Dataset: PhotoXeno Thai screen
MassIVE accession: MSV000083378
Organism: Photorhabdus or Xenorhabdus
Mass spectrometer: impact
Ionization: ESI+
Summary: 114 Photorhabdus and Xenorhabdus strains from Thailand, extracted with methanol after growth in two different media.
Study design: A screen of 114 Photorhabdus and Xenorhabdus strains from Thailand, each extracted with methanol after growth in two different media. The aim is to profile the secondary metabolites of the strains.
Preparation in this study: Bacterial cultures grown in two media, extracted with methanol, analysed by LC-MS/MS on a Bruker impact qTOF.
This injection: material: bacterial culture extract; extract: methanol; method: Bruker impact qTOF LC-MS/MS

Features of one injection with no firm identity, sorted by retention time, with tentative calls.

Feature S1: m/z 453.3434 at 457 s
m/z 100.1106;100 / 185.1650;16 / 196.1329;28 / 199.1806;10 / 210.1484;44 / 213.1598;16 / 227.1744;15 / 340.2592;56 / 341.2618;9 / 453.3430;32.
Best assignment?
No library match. Ranked ion formulas (unconfirmed): C29H45N2O2+ (87% of fragment height). Low-mass fragments fit 100.1106 C6H14N+.

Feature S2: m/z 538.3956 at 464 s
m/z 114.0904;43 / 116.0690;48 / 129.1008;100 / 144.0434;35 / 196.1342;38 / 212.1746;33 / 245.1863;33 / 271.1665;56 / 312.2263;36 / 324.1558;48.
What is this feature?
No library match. Formula: undetermined. Low-mass fragments fit 116.0690 C5H10NO2+.

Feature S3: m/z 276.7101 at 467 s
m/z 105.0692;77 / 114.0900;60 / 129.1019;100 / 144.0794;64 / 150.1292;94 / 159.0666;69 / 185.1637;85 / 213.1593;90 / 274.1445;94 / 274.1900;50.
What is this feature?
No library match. Formula: undetermined.

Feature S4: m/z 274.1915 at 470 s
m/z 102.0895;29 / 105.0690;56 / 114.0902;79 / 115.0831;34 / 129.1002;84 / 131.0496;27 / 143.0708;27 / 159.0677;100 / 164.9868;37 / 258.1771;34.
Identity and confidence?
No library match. Formula: undetermined.

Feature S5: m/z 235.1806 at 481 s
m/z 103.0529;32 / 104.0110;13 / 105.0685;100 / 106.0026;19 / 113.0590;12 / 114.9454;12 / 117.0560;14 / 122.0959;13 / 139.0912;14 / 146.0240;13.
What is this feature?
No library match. Ranked ion formulas (unconfirmed): C14H23N2O+ (43% of fragment height).

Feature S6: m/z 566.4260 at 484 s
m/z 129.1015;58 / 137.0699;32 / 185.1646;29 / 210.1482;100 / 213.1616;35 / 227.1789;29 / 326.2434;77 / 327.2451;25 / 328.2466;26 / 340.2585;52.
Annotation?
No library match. Formula: undetermined.

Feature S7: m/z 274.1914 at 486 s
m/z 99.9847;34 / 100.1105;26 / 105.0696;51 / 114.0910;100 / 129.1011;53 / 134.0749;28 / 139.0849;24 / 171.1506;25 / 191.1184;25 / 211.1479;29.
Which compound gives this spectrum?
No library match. Ranked ion formulas (unconfirmed): C13H28N3OS+ (71% of fragment height). Low-mass fragments fit 100.1105 C6H14N+.

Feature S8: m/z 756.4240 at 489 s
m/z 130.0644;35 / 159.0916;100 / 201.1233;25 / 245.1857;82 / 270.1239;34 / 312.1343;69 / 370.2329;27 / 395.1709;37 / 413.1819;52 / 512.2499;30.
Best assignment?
Fragment formulas: 159.0916 C10H11N2+, 130.0644 C9H8N+. Tentatively CCC(C)C1NC(=O)C(C(C)C)NC(=O)C(C(C)O)NC(=O)C(Cc2c[nH]c3ccccc23)NC(=O)C(NC(C)=O)C(C)OC(=O)C(CC(C)C)NC1=O or a related isomer (C38H57N7O9, [M+H]+). Likely class: Peptidomimetics.
Structure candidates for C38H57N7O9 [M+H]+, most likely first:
  CCC(C)C1NC(=O)C(C(C)C)NC(=O)C(C(C)O)NC(=O)C(Cc2c[nH]c3ccccc23)NC(=O)C(NC(C)=O)C(C)OC(=O)C(CC(C)C)NC1=O: 38%
  something else: 62%

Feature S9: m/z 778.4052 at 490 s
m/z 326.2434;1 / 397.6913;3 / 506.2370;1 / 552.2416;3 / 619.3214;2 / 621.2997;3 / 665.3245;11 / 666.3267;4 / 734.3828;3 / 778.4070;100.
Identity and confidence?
Best ion formula, uncertain: C38H57N7NaO9+.

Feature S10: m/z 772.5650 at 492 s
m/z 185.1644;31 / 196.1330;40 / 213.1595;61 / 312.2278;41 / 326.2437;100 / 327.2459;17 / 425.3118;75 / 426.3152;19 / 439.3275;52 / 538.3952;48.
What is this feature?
Tentatively CNC(C(=O)NC(C(=O)N(C)C(C(=O)NC(C(=O)N(C)C(C(=O)N(C)C(C(=O)NCCc1ccccc1)C(C)C)C(C)C)C(C)C)C(C)C)C(C)C)C(C)C or a related isomer (C42H73N7O6, [M+H]+). Likely class: Carboxylic acids and derivatives.
Structure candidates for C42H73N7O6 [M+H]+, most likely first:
  CNC(C(=O)NC(C(=O)N(C)C(C(=O)NC(C(=O)N(C)C(C(=O)N(C)C(C(=O)NCCc1ccccc1)C(C)C)C(C)C)C(C)C)C(C)C)C(C)C)C(C)C: 15%
  CC(C)C(N)C(=O)N(C)C(C(=O)NC(C(=O)N(C)C(C(=O)N(C)C(C(=O)N(C)C(C(=O)NCCc1ccccc1)C(C)C)C(C)C)C(C)C)C(C)C)C(C)C (in silico): 5%
  something else: 80%

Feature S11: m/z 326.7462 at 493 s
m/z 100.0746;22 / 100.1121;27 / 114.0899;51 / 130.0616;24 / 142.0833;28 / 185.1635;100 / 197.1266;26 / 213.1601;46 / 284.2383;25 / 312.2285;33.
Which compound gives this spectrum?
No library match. Formula: undetermined. Low-mass fragments fit 100.1121 C6H14N+.

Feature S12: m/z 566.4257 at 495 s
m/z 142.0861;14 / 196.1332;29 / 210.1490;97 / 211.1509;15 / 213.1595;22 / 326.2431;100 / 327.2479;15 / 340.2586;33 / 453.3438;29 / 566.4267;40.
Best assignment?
Best ion formula, uncertain: C30H56N5O5+.

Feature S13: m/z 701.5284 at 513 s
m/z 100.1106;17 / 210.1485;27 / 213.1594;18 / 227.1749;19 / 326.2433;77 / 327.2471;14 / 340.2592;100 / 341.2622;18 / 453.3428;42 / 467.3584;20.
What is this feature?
Assigned ions: 227.1749 C12H23N2O2+, 213.1594 C11H21N2O2+, 210.1485 C12H20NO2+, 100.1106 C6H14N+. [M+H]+ of C39H68N6O5; probably Rhabdopeptide 700.5, CNC(C(=O)N(C)C(CC(C)C)C(=O)N(C)C(C(=O)N(C)C(C(=O)N(C)C(C(=O)NCCc1ccccc1)C(C)C)C(C)C)C(C)C)C(C)C or a near isomer. Likely class: Carboxylic acids and derivatives.

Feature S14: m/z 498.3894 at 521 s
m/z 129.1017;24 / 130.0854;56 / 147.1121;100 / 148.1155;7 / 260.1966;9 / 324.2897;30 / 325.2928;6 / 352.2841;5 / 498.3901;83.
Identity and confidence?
Fragment formulas: 352.2841 C21H38NO3+, 324.2897 C20H38NO2+, 147.1121 C6H15N2O2+, 130.0854 C6H12NO2+. C27H52N3O5+; most likely C27H51N3O5 as [M+H]+. No structure assigned.

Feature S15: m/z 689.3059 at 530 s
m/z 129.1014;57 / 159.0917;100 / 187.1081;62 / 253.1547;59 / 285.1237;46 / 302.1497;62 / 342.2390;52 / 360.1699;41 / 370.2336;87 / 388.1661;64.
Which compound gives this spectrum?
Fragments: 187.1081 C8H15N2O3+, 159.0917 C10H11N2+. [M+H]+ of C39H40N6O6; probably xeneprotide A, CC1OC(=O)C2CCCN2C(=O)C(Cc2c[nH]c3ccccc23)NC(=O)C(Cc2c[nH]c3ccccc23)NC(=O)C1NC(=O)Cc1ccccc1 or a near isomer.
Structure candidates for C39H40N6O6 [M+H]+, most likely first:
  xeneprotide A, CC1OC(=O)C2CCCN2C(=O)C(Cc2c[nH]c3ccccc23)NC(=O)C(Cc2c[nH]c3ccccc23)NC(=O)C1NC(=O)Cc1ccccc1: 83%
  something else: 17%
